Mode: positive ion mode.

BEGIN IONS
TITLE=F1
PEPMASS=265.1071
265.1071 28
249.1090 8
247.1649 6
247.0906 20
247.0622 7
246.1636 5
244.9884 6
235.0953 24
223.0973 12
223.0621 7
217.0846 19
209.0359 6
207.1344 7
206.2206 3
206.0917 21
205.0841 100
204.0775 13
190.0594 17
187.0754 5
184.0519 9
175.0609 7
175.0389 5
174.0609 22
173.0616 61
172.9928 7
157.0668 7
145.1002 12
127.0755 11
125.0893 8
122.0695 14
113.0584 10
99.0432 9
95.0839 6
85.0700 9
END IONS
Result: Ion formula probably C14H17O5+. tR 226 s.
Annotated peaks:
  265.1071 = C14H17O5+ (precursor)
  235.0953 = C13H15O4+
  223.0973 = C12H15O4+
  217.0846 = C13H13O3+
  205.0841 = C12H13O3+
  204.0775 = C12H12O3+•
  187.0754 = C12H11O2+
  175.0609 = C7H11O5+
  175.0389 = C10H7O3+
  145.1002 = C11H13+
  127.0755 = C7H11O2+
  113.0584 = C6H9O2+
  99.0432 = C5H7O2+

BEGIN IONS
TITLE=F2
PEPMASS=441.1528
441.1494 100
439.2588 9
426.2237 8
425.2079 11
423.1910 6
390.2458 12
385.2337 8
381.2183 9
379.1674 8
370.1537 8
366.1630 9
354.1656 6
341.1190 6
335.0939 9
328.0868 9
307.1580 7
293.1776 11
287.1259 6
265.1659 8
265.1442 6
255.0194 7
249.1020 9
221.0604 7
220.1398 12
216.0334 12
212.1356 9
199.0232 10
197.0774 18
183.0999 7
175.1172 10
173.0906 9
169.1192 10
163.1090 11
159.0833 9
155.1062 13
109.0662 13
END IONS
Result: Ion formula probably C22H26NaO8+. This scan alone may not settle the call. tR 226 s.

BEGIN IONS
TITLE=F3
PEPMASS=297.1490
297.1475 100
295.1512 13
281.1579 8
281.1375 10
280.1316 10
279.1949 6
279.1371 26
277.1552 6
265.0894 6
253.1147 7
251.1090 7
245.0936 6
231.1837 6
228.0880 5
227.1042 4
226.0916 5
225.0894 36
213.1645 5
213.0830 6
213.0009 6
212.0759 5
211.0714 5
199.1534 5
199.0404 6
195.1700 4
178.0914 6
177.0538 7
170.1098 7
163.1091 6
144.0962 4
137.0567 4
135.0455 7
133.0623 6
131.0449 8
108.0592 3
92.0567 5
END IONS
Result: Ion formula probably C19H21O3+. tR 227 s.

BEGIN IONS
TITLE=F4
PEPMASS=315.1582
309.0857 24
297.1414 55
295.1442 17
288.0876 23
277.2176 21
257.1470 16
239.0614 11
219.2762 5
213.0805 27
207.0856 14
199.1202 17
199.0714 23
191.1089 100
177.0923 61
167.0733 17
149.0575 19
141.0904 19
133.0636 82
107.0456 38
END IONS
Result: Likely formula C19H22O4 ([M+H]+, ion C19H23O4+). Much of the strong signal is not assigned to this ion. tR 229 s.

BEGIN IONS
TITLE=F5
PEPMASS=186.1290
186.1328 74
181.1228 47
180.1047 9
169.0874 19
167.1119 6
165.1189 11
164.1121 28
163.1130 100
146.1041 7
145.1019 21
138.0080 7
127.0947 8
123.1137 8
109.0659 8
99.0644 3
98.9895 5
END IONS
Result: Fragments with one fitting formula: 145.1019 C11H13+. No confident formula. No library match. tR 234 s.

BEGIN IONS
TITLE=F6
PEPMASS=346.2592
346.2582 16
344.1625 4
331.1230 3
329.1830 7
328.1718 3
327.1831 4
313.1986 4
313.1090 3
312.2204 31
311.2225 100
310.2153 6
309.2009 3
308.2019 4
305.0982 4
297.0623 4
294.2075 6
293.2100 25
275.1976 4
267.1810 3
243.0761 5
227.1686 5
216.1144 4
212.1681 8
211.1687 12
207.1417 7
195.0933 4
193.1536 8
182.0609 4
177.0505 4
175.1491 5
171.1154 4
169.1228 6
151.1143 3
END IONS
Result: Ion formula probably C18H36NO5+. tR 235 s.
Annotated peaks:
  346.2582 = C18H36NO5+ (precursor)
  311.2225 = C18H31O4+
  294.2075 = C17H28NO3+
  293.2100 = C18H29O3+
  211.1687 = C13H23O2+
  175.1491 = C13H19+
  171.1154 = C13H15+
  169.1228 = C10H17O2+

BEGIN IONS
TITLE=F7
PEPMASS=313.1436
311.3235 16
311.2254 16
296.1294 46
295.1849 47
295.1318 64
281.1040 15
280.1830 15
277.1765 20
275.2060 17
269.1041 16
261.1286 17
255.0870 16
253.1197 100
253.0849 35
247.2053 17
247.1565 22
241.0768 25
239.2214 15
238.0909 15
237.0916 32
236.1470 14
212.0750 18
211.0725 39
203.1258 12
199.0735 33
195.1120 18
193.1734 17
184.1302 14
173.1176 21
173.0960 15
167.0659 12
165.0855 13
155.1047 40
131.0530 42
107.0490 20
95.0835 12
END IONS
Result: Likely formula C19H20O4 ([M+H]+, ion C19H21O4+). Much of the strong signal is not assigned to this ion. tR 238 s.

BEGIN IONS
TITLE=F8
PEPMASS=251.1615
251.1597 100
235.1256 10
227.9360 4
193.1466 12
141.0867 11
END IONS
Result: Ion formula probably C13H24NaO3+. This scan alone may not settle the call. tR 239 s.

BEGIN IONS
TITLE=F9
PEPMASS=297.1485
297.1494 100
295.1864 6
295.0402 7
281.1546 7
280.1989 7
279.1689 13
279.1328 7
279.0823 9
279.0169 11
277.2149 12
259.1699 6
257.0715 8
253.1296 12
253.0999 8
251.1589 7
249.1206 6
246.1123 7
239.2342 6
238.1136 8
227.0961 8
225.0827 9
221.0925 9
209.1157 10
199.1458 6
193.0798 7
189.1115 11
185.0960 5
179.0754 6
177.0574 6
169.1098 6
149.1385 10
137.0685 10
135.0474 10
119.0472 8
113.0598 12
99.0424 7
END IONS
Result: Ion formula C19H21O3+; adduct and structure open. This scan alone may not settle the call. tR 245 s.

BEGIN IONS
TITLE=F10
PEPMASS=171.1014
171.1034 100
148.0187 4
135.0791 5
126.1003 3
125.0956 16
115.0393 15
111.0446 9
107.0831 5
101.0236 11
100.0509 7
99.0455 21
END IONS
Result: Losses from the precursor: CH2O2 to 125.0956, C4H8 to 115.0393. Fragments with one fitting formula: 115.0393 C5H7O3+, 111.0446 C6H7O2+, 101.0236 C4H5O3+. No confident formula. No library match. tR 248 s.

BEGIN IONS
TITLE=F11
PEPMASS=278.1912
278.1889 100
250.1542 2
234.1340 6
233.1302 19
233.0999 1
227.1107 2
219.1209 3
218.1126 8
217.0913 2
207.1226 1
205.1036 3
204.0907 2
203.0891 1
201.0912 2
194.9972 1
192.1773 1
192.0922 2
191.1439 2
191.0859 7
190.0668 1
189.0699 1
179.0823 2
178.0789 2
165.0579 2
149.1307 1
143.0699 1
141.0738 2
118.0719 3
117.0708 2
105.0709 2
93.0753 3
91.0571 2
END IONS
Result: Ion formula C20H24N+; adduct and structure open. This scan alone may not settle the call. tR 249 s.

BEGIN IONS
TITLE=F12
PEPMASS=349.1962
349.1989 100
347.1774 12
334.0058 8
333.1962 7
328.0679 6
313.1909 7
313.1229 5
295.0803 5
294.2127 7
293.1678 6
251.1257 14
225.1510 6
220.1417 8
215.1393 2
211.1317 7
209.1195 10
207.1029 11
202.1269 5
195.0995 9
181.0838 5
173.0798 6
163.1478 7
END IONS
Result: Ion formula probably C18H30NaO5+. Another ion of the same compound would help confirm this. tR 250 s.

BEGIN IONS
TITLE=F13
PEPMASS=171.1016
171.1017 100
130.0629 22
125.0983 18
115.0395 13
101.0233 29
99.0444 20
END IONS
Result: Likely formula C9H14O3 ([M+H]+, ion C9H15O3+). tR 250 s.
Annotated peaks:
  171.1017 = C9H15O3+ (precursor)
  115.0395 = C5H7O3+
  101.0233 = C4H5O3+
  99.0444 = C5H7O2+
Chance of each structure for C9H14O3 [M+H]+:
  14% 4-pentoxy-2H-furan-5-one, CCCCCOC1=CCOC1=O
  5% 3-pentoxy-3H-furan-2-one, CCCCCOC1C=COC1=O
  4% 3-pentoxy-2H-furan-5-one, CCCCCOC1=CC(=O)OC1
  77% not listed

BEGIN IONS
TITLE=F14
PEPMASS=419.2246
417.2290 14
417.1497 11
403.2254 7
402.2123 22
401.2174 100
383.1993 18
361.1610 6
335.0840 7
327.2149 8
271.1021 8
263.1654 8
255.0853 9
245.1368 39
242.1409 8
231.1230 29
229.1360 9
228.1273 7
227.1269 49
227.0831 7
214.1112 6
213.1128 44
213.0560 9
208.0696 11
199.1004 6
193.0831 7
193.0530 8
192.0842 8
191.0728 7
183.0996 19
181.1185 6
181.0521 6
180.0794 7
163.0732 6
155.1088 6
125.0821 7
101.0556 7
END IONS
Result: Ion formula probably C20H35O9+. tR 254 s.
Annotated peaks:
  401.2174 = C20H33O8+
  327.2149 = C18H31O5+
  271.1021 = C9H19O9+
  245.1368 = C12H21O5+
  231.1230 = C11H19O5+
  227.1269 = C12H19O4+
  213.1128 = C11H17O4+
  213.0560 = C13H9O3+

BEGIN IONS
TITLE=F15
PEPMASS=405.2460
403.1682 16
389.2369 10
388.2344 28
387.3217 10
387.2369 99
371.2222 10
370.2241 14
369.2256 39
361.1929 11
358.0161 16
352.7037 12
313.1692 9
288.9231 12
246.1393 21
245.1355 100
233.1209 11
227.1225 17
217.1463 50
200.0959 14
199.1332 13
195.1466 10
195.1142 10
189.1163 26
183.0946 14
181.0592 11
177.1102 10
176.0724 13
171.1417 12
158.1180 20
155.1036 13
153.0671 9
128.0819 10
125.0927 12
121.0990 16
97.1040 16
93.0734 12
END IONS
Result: Ion formula probably C21H35F2O5+. This scan alone may not settle the call. Much of the strong signal is not assigned to this ion. tR 255 s.

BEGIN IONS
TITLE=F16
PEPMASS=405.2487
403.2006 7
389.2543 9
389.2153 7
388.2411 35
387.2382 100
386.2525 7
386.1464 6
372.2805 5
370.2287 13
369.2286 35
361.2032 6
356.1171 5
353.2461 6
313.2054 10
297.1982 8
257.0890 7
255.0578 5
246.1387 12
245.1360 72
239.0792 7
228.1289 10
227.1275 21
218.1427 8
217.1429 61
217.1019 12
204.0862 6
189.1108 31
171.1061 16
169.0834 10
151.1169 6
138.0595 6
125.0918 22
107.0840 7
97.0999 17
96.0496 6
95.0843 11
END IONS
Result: Ion formula probably C20H37O8+. tR 256 s.
Annotated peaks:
  389.2153 = C19H33O8+
  387.2382 = C20H35O7+
  369.2286 = C20H33O6+
  227.1275 = C12H19O4+
  217.1429 = C11H21O4+
  217.1019 = C17H13+
  189.1108 = C9H17O4+
  97.0999 = C7H13+
  95.0843 = C7H11+

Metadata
Organism or sample type: Homo sapiens
MS platform: maXis
Preparation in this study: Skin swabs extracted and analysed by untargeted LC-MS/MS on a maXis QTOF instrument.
Clinical group: psoriasis
Material: skin swab
Data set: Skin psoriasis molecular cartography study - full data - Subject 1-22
